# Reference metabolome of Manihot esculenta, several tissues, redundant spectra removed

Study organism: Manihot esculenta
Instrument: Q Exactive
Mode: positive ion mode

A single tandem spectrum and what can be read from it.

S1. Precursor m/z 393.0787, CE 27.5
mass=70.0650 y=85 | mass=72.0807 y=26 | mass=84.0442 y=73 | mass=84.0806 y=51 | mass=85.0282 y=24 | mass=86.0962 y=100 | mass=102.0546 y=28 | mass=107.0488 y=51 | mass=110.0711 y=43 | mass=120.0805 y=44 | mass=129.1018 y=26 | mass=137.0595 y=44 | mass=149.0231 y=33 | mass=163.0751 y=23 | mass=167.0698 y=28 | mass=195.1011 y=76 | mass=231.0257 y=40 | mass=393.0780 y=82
Mass differences fit C6H10O5 to 231.0257. Small ions: 129.1018 C6H13N2O+, 120.0805 C8H10N+, 110.0711 C5H8N3+, 107.0488 C7H7O+, 102.0546 C4H8NO2+, 86.0962 C5H12N+, 85.0282 C4H5O2+, 84.0806 C5H10N+, 84.0442 C4H6NO+, 72.0807 C4H10N+, 70.0650 C4H8N+. Possible markers: 120.0805 (phenylalanine immonium), 110.0711 (histidine immonium), 86.0962 (leucine or isoleucine immonium). Candidate ion formulas, none certain: C14H21N2O7S2+, score 0.11. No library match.
